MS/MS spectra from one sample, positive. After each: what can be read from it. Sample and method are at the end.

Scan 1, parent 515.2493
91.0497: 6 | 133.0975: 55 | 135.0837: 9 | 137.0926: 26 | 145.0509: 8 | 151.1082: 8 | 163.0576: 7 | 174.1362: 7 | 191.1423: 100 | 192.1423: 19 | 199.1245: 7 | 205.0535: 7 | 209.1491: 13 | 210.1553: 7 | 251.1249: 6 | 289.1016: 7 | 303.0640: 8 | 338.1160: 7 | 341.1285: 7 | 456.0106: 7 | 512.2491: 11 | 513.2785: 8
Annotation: Best ion formula, uncertain: C25H39O11+. This scan alone may not settle the call. Much of the strong signal is not assigned to this ion. Eluted at 2.9 min.

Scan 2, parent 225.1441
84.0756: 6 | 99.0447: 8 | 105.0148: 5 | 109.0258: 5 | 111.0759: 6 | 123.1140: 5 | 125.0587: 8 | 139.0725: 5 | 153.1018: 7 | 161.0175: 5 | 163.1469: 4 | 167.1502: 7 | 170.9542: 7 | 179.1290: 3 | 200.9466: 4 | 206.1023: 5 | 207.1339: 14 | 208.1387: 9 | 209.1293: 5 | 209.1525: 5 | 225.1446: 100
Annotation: Mass differences fit H2O to 207.1339. Candidate ion formulas, none certain: C8H21N2O5+ 0.23. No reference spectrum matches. Eluted at 2.9 min.

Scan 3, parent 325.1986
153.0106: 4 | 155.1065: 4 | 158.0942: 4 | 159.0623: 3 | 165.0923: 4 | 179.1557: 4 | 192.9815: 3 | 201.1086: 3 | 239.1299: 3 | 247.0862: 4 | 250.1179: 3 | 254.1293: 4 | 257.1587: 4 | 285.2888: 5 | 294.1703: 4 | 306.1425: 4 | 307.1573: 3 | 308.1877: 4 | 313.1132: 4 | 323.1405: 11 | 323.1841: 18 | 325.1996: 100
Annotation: Best ion formula, uncertain: C16H30NaO5+. This scan alone may not settle the call. Eluted at 2.9 min.

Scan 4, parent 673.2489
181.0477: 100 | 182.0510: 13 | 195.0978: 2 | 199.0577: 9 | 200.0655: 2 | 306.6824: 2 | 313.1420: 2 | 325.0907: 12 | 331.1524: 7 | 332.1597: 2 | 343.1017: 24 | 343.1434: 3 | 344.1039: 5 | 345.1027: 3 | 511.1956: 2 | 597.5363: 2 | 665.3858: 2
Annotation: Best ion formula, uncertain: C34H41O14+. Class: Tannins. Confidence 0.88. Eluted at 3.0 min.
Annotated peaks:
- 343.1017 C15H19O9+
- 331.1524 C19H23O5+
- 325.0907 C15H17O8+
- 199.0577 C9H11O5+
- 181.0477 C9H9O4+

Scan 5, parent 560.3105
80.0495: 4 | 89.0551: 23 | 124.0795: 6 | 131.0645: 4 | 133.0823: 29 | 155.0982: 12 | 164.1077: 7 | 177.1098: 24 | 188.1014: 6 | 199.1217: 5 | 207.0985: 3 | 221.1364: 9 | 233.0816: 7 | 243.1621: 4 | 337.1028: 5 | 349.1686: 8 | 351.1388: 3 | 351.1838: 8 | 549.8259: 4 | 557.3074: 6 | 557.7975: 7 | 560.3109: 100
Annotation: Small ions: 80.0495 C5H6N+. No confident formula. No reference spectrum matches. Eluted at 3.0 min.

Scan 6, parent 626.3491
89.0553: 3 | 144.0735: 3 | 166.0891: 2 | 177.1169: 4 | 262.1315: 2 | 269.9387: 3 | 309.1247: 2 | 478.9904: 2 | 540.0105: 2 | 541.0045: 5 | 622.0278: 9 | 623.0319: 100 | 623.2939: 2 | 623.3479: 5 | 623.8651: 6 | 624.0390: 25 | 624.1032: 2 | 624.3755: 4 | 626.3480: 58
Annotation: Best ion formula, uncertain: C32H52NO11+. This scan alone may not settle the call. Much of the strong signal is not assigned to this ion. Eluted at 3.0 min.

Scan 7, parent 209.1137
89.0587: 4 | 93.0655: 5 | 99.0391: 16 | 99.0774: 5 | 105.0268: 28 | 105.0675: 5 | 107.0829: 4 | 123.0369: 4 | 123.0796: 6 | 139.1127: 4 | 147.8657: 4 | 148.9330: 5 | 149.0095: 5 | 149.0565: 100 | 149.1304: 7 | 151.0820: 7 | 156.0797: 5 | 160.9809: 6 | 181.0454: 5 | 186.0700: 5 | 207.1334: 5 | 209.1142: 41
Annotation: Best ion formula, uncertain: C10H18NaO3+. This scan alone may not settle the call. Confidence 0.77. Eluted at 3.1 min.
Annotated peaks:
- 209.1142 C10H18NaO3+ precursor
- 149.0565 C7H10NaO2+ (C3H8O lost)
- 139.1127 C9H15O+ (CH3NaO2 lost)
- 123.0796 C8H11O+ (C2H7NaO2 lost)
- 89.0587 C4H9O2+

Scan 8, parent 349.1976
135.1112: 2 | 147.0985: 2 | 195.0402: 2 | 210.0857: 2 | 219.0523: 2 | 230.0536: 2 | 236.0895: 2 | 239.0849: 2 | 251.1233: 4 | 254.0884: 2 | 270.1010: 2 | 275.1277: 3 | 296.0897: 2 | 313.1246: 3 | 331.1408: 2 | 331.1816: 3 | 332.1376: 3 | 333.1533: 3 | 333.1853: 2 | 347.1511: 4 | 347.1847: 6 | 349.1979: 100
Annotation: Best ion formula, uncertain: C20H29O5+. This scan alone may not settle the call. Eluted at 3.1 min.

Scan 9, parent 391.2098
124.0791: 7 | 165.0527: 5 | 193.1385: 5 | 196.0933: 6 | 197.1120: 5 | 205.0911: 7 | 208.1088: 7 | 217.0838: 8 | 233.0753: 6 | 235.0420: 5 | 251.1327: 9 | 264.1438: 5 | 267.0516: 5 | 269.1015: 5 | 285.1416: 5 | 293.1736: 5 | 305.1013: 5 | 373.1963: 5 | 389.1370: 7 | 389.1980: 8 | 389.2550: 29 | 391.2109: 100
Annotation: Best ion formula, uncertain: C20H32NaO6+. This scan alone may not settle the call. Eluted at 3.1 min.

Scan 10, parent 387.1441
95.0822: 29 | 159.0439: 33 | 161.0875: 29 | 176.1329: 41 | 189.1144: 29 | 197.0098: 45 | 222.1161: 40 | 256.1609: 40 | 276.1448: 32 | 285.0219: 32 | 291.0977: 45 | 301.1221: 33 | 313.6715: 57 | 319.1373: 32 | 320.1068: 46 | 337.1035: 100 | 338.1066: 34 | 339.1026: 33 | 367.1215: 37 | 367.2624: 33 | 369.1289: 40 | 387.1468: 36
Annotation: Best ion formula, uncertain: C21H23O7+. This scan alone may not settle the call. Much of the strong signal is not assigned to this ion. Eluted at 3.1 min.

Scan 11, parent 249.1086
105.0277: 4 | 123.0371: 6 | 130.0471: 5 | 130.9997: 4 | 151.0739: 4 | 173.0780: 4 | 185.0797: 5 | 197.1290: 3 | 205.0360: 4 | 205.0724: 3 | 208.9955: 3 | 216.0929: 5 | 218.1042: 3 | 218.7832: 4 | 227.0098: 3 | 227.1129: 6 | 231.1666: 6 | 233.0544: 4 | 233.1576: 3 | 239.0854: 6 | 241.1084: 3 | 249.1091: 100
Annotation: Composition C12H18NaO4+; not identified further. This ion alone may not settle the call. Eluted at 3.2 min.

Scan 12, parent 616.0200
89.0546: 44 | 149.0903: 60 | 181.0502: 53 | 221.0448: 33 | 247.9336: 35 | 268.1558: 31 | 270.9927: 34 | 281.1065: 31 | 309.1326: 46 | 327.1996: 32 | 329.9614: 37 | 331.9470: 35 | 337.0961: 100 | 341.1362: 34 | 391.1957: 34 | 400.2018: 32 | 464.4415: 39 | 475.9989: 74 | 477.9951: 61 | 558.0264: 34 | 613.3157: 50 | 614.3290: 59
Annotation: Small ions: 149.0903 C5H13N2O3+. No confident formula. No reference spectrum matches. Eluted at 3.2 min.

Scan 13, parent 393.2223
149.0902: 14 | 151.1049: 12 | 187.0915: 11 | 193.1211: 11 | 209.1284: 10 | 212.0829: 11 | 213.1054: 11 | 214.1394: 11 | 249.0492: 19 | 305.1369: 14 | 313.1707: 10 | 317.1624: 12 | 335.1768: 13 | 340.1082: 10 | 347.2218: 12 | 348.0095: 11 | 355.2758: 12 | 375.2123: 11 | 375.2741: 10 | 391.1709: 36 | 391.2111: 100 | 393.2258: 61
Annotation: Mass differences fit H2O to 375.2123. Small ions: 149.0902 C5H13N2O3+. No confident formula. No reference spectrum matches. Eluted at 3.2 min.

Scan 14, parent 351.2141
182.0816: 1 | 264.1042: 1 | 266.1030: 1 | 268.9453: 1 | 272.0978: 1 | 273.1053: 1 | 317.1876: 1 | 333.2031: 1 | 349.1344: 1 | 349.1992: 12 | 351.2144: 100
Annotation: Best ion formula, uncertain: C18H32NaO5+. This scan alone may not settle the call. Eluted at 3.2 min.

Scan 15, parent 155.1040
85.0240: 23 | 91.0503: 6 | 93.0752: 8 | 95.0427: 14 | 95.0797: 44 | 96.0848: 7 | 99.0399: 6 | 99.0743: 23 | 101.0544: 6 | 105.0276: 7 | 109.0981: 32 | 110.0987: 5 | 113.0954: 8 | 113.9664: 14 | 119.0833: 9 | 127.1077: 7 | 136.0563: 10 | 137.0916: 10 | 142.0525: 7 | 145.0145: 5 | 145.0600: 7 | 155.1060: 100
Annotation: Mass differences fit CO to 127.1077, 2 H2O to 119.0833, CH2O2 to 109.0981, C4H8 to 99.0399. No confident formula. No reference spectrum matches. Eluted at 3.2 min.

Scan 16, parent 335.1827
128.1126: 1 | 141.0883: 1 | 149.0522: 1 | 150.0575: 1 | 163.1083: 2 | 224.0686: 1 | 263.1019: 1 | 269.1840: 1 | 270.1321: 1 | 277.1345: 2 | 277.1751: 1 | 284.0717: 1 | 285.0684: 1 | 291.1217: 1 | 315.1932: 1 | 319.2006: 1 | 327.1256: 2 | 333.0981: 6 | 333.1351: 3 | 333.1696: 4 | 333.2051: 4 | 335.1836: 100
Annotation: Best ion formula, uncertain: C17H28NaO5+. This ion alone may not settle the call. Eluted at 3.3 min.

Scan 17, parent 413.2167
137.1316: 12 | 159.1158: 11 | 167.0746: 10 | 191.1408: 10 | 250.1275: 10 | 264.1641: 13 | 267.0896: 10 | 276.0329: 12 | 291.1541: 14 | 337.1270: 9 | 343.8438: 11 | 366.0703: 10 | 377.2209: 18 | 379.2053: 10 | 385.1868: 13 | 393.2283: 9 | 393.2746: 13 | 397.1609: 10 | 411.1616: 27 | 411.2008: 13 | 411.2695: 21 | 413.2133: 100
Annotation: Best ion formula, uncertain: C19H34NaO8+. This ion alone may not settle the call. Eluted at 3.3 min.

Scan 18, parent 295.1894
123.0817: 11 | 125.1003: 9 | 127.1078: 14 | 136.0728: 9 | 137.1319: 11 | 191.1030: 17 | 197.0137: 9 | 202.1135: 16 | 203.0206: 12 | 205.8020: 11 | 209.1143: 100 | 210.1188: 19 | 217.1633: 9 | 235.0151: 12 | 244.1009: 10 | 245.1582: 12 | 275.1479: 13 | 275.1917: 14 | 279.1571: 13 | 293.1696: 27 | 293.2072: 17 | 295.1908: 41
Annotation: Composition C17H27O4+; not identified further. This scan alone may not settle the call. Eluted at 3.3 min.

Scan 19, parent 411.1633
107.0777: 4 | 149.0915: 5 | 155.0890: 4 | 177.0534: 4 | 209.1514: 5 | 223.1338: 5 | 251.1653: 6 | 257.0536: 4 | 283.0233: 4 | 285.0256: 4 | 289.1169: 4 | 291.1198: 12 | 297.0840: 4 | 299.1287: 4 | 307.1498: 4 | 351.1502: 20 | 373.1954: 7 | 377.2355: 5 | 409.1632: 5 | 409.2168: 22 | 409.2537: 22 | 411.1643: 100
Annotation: Best ion formula, uncertain: C18H28NaO9+. This scan alone may not settle the call. Eluted at 3.3 min.

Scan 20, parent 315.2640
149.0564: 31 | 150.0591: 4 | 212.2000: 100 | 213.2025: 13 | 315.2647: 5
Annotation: Tentatively 2-[3-(decanoylamino)propyl-dimethylazaniumyl]acetate, CCCCCCCCCC(=O)NCCC[N+](C)(C)CC(=O)[O-] (C17H34N2O3, [M+H]+). Confidence 0.52. Eluted at 3.3 min.
Chance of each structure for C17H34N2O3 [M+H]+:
- 2-[3-(decanoylamino)propyl-dimethylazaniumyl]acetate, CCCCCCCCCC(=O)NCCC[N+](C)(C)CC(=O)[O-]: 52%
- none of these: 48%
Annotated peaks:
- 315.2647 C17H35N2O3+ precursor
- 212.2000 C13H26NO+

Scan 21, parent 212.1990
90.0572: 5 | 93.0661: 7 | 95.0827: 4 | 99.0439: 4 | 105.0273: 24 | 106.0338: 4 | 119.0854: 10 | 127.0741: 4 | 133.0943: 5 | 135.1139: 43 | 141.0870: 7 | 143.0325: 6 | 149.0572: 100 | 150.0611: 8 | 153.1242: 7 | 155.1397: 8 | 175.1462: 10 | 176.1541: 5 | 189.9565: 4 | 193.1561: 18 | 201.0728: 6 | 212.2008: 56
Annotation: Best ion formula, uncertain: C13H26NO+. May be an in-source fragment. Much of the strong signal is not assigned to this ion. Eluted at 3.3 min.

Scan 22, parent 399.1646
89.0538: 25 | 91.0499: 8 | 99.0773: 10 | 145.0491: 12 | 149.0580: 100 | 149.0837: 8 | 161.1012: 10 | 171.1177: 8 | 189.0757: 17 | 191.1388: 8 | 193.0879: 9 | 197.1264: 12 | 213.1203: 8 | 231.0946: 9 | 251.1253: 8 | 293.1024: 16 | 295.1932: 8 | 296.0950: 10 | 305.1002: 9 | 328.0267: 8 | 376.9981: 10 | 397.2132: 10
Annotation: C19H27O9+; most likely C19H26O9 as [M+H]+. No structure assigned. Class: Benzene and substituted derivatives. This scan alone may not settle the call. Confidence 0.91. Eluted at 3.3 min.
Chance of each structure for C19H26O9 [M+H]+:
- O=C(CCC(=O)OCCOCCOC(=O)c1ccccc1)OCCOCCO (in silico): 12%
- O=C(O)CCC(=O)OCCOCCOCCOCCOC(=O)c1ccccc1 (in silico): 3%
- none of these: 85%
Annotated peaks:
- 305.1002 C16H17O6+ (C3H10O3 lost)
- 293.1024 C15H17O6+
- 251.1253 C14H19O4+
- 189.0757 C8H13O5+
- 171.1177 C13H15+
- 149.0580 C9H9O2+
- 145.0491 C6H9O4+

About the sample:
Sample origin: Homo sapiens
Mass spectrometer: maXis
Material: skin
Clinical group: healthy
Data set: DrugMetabolism
Tags: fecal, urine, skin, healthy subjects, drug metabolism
